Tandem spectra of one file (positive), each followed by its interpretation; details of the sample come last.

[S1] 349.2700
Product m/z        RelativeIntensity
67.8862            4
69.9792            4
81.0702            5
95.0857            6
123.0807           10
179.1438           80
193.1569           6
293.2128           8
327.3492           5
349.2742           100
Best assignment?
Fragments with one fitting formula: 123.0807 C8H11O+, 95.0857 C7H11+, 81.0702 C6H9+. No confident formula. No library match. It comes off at 418 s.

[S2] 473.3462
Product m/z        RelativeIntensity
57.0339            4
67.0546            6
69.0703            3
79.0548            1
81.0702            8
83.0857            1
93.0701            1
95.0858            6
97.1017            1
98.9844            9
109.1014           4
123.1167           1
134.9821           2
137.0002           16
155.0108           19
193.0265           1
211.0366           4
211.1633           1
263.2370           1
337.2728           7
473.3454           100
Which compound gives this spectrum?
Tentative composition C24H50NaO7+. This ion alone may not settle the call. Estimated probability 0.63. It comes off at 418 s.
Annotated peaks: 57.0339 C3H5O+; 67.0546 C5H7+; 69.0703 C5H9+; 79.0548 C6H7+; 81.0702 C6H9+; 83.0857 C6H11+; 93.0701 C7H9+; 95.0858 C7H11+; 97.1017 C7H13+; 109.1014 C8H13+; 123.1167 C9H15+; 473.3454 precursor

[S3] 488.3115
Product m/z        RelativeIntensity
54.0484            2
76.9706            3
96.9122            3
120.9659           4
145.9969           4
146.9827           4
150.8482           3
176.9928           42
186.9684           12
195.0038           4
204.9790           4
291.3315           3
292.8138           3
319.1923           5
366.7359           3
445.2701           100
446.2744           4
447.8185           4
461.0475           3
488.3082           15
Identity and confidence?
Ion formula C23H48NNaO6P+; adduct and structure open. Class: Glycerophospholipids. A better scan would help confirm this. Estimated probability 0.97. It comes off at 419 s.
Annotated peaks: 146.9827 C2H5NaO4P+; 176.9928 C3H7NaO5P+; 195.0038 C3H9NaO6P+; 445.2701 C21H43NaO6P+ (loss of C2H5N); 488.3082 precursor

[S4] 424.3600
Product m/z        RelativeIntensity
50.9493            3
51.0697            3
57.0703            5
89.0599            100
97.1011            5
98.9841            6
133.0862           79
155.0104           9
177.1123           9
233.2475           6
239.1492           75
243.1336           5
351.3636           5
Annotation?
Fragments with one fitting formula: 133.0862 C6H13O3+, 97.1011 C7H13+, 89.0599 C4H9O2+, 57.0703 C4H9+. Commonly read as 133.0862 (polyethylene glycol unit), 89.0599 (polyethylene glycol unit), though other structures fit. No confident formula. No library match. It comes off at 419 s.

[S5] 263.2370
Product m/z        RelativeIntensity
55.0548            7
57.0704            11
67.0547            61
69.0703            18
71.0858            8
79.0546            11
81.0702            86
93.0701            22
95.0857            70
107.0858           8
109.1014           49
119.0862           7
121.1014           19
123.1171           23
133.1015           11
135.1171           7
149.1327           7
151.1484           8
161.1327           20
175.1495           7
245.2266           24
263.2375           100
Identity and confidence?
Ion formula C18H31O+; adduct and structure open. Class: Fatty Acyls. Estimated probability 1.00. It comes off at 421 s.
Annotated peaks: 55.0548 C4H7+; 57.0704 C4H9+; 67.0547 C5H7+; 69.0703 C5H9+; 71.0858 C5H11+; 79.0546 C6H7+; 81.0702 C6H9+; 93.0701 C7H9+; 95.0857 C7H11+; 107.0858 C8H11+; 109.1014 C8H13+; 119.0862 C9H11+; 121.1014 C9H13+; 123.1171 C9H15+; 133.1015 C10H13+; 135.1171 C10H15+; 149.1327 C11H17+; 151.1484 C11H19+; 161.1327 C12H17+; 245.2266 C18H29+ (loss of H2O); 263.2375 precursor

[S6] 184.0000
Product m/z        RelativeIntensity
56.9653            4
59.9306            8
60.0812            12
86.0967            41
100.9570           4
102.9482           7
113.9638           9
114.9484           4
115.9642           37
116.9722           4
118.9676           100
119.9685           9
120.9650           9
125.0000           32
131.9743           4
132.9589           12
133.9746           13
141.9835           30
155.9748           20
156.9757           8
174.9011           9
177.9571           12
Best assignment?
Reads as inorganic or metal-containing ion. Estimated probability 0.80. It comes off at 422 s.

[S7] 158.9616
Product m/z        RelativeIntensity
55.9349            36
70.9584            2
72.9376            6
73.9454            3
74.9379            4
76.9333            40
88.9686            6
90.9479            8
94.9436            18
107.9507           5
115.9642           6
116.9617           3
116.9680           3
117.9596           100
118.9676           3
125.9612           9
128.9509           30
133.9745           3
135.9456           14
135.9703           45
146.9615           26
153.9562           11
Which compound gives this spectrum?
Reads as inorganic or metal-containing ion. Estimated probability 0.80. It comes off at 422 s.

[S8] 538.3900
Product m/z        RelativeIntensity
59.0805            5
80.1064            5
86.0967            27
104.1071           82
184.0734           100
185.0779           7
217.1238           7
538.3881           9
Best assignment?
Tentatively the lipid LPC 19:0 (C27H56NO7P, [M+H]+). Estimated probability 0.55. It comes off at 423 s.
Annotated peaks: 86.0967 C5H12N+; 104.1071 C5H14NO+; 184.0734 C5H15NO4P+; 538.3881 precursor

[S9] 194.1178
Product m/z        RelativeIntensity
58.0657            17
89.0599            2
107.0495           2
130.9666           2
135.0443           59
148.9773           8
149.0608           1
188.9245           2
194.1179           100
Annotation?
Tentatively (4-carboxyphenyl)methyl-trimethylazanium, C[N+](C)(C)Cc1ccc(C(=O)O)cc1 (C11H16NO2, [M]+). Estimated probability 0.57. It comes off at 423 s.
Annotated peaks: 58.0657 C3H8N+; 135.0443 C8H7O2+ (loss of C3H9N); 194.1179 precursor
Ranked candidates for C11H16NO2 [M]+: (4-carboxyphenyl)methyl-trimethylazanium, C[N+](C)(C)Cc1ccc(C(=O)O)cc1: 0.57; (3-carboxyphenyl)methyl-trimethylazanium, C[N+](C)(C)Cc1cccc(C(=O)O)c1: 0.06; none of these: 0.37

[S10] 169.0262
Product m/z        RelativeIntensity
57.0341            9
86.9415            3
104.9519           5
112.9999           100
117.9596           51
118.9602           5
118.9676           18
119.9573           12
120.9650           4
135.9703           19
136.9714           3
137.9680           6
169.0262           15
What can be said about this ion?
Ion formula C4H10O5P+; adduct and structure open. A better scan would help confirm this. It comes off at 424 s.

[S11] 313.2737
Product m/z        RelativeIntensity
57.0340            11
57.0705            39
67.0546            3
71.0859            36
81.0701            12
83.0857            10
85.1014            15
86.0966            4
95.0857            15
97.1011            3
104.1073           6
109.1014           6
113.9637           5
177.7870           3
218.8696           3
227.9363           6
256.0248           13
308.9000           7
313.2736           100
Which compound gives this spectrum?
Likely the lipid MG 16:0 (C19H38O4, [M+H-H2O]+). Estimated probability 0.80. It comes off at 424 s.
Annotated peaks: 57.0340 C3H5O+; 57.0705 C4H9+; 67.0546 C5H7+; 71.0859 C5H11+; 81.0701 C6H9+; 83.0857 C6H11+; 85.1014 C6H13+; 95.0857 C7H11+; 97.1011 C7H13+; 109.1014 C8H13+; 313.2736 precursor

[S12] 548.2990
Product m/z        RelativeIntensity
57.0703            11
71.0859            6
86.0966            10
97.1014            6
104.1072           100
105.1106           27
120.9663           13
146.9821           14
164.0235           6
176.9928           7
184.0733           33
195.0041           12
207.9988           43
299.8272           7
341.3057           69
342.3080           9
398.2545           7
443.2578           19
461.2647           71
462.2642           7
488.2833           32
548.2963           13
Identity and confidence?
Tentatively the lipid LPS 18:0 (C24H48NO9P, [M+Na]+). Estimated probability 0.66. It comes off at 425 s.
Annotated peaks: 57.0703 C4H9+; 71.0859 C5H11+; 86.0966 C5H12N+; 97.1014 C7H13+; 104.1072 C5H14NO+; 146.9821 C2H5NaO4P+; 176.9928 C3H7NaO5P+; 195.0041 C3H9NaO6P+; 207.9988 C3H8NNaO6P+; 341.3057 C21H41O3+; 398.2545 C21H36NO6+; 443.2578 C23H40O6P+; 548.2963 precursor

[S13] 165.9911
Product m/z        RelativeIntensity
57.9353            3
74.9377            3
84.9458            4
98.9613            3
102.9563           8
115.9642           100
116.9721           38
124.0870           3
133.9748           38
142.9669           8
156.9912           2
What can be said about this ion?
Reads as inorganic or metal-containing ion. Estimated probability 0.80. It comes off at 426 s.

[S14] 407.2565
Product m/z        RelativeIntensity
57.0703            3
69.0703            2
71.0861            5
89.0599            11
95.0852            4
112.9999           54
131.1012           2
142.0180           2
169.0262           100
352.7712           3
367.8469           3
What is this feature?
C20H40O6P+; most likely C20H39O6P as [M+H]+. No structure assigned. Estimated probability 0.80. It comes off at 429 s.
Annotated peaks: 71.0861 C5H11+; 89.0599 C4H9O2+; 112.9999 CH6O4P+; 169.0262 C4H10O5P+
Ranked candidates: CCCCCCCCCCCCCCCC(=O)OCC1COP(=O)(OC)O1 as [M+H]+ (in silico): 0.16; CCCCCCCCCCCCCCCC(=O)OCC(O)COP(=O)(O)OC as [M+H-H2O]+: 0.09; none of these: 0.75

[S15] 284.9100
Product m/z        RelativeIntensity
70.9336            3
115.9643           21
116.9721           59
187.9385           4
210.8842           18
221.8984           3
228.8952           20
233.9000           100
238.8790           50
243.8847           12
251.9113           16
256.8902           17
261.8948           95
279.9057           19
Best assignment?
Reads as inorganic or metal-containing ion. Estimated probability 0.80. It comes off at 432 s.

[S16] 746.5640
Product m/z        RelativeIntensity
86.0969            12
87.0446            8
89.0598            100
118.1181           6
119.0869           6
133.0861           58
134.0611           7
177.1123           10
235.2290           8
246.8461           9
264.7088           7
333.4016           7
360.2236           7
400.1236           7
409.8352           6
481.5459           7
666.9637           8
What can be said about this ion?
Tentatively CCCCCCCCCCCCCOCCOCCOCCOCCOCCOCCOCCOCCOCCOCCOCCOCCO or a related isomer (C37H76O13, [M+NH4]+). Class: Organooxygen compounds. A better scan would help confirm this. Estimated probability 0.52. It comes off at 433 s.
Annotated peaks: 87.0446 C4H7O2+; 89.0598 C4H9O2+; 133.0861 C6H13O3+; 177.1123 C8H17O4+
Ranked candidates for C37H76O13 [M+NH4]+: CCCCCCCCCCCCCOCCOCCOCCOCCOCCOCCOCCOCCOCCOCCOCCOCCO: 0.35; CC(C)CCCCCCCCCCOCCOCCOCCOCCOCCOCCOCCOCCOCCOCCOCCOCCO: 0.04; none of these: 0.61

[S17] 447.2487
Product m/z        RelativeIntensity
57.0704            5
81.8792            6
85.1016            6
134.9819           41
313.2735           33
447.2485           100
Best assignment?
Tentatively CCCCCCCCCCCCCCCC(=O)OCC(O)COP(=O)(O)OC or a related isomer (C20H41O7P, [M+Na]+). Class: Glycerophospholipids. A better scan would help confirm this. Estimated probability 0.54. It comes off at 433 s.
Annotated peaks: 57.0704 C4H9+; 85.1016 C6H13+; 134.9819 CH5NaO4P+; 313.2735 C19H37O3+; 447.2485 precursor
Ranked candidates for C20H41O7P [M+Na]+: CCCCCCCCCCCCCCCC(=O)OCC(O)COP(=O)(O)OC: 0.54; none of these: 0.46

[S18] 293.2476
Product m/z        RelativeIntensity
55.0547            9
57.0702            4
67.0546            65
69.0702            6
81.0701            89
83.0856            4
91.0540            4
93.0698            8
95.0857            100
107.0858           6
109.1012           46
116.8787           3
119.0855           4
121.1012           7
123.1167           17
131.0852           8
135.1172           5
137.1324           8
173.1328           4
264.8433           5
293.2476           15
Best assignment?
Tentatively the lipid FA 18:3 methyl ester (C19H32O2, [M+H]+). Estimated probability 0.54. It comes off at 433 s.
Annotated peaks: 55.0547 C4H7+; 67.0546 C5H7+; 69.0702 C5H9+; 81.0701 C6H9+; 83.0856 C6H11+; 93.0698 C7H9+; 95.0857 C7H11+; 107.0858 C8H11+; 109.1012 C8H13+; 121.1012 C9H13+; 123.1167 C9H15+; 131.0852 C10H11+; 135.1172 C10H15+; 137.1324 C10H17+; 293.2476 precursor

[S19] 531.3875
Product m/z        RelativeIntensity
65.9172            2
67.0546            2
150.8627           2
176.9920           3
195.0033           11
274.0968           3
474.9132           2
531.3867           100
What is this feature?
Tentative composition C27H56NaO8+. This ion alone may not settle the call. It comes off at 438 s.

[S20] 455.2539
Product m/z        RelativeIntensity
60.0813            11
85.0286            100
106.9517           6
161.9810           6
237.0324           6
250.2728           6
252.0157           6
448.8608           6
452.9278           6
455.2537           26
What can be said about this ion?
Tentative composition C26H35N2O5+. Estimated probability 0.66. It comes off at 440 s.
Annotated peaks: 60.0813 C3H10N+; 85.0286 C4H5O2+; 455.2537 precursor
Ranked candidates for C26H35N2O5 [M]+: CCCCCCOc1cccc(C#Cc2ccc(C(=O)NC(CC(=O)O)C[N+](C)(C)C)o2)c1: 0.25; none of these: 0.75

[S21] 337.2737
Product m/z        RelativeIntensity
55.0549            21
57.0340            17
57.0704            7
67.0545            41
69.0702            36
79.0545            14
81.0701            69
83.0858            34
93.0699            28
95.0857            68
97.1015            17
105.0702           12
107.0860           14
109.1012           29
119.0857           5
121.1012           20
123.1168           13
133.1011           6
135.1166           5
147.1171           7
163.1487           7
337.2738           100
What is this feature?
Likely the lipid MG 18:2 (C21H38O4, [M+H-H2O]+). Estimated probability 0.70. It comes off at 442 s.
Annotated peaks: 55.0549 C4H7+; 57.0340 C3H5O+; 57.0704 C4H9+; 67.0545 C5H7+; 69.0702 C5H9+; 79.0545 C6H7+; 81.0701 C6H9+; 83.0858 C6H11+; 93.0699 C7H9+; 95.0857 C7H11+; 97.1015 C7H13+; 105.0702 C8H9+; 107.0860 C8H11+; 109.1012 C8H13+; 119.0857 C9H11+; 121.1012 C9H13+; 123.1168 C9H15+; 133.1011 C10H13+; 135.1166 C10H15+; 147.1171 C11H15+; 163.1487 C12H19+; 337.2738 precursor

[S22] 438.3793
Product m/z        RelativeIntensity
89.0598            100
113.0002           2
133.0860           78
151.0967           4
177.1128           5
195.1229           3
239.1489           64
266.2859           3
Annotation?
C23H52NO6+; most likely C23H48O6 as [M+NH4]+. No structure assigned. Class: Organooxygen compounds. Estimated probability 0.89. It comes off at 442 s.
Annotated peaks: 151.0967 C6H15O4+; 239.1489 C10H23O6+
Ranked candidates for C23H48O6 [M+NH4]+: 2-[2-[2-[2-(2-tridecoxyethoxy)ethoxy]ethoxy]ethoxy]ethanol, CCCCCCCCCCCCCOCCOCCOCCOCCOCCO: 0.20; CCCCCCCCCCCC(C)OCCOCCOCCOCCOCCO (in silico): 0.11; none of these: 0.69

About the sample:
Organism or sample type: Mus musculus
Acquired on: Q Exactive
Extract: methanol-water (1:1)
Material: ileum
Method: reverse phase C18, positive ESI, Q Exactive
Study: ABX 3D Mouse Plates 1-16
Tags: 3DMouse
Repository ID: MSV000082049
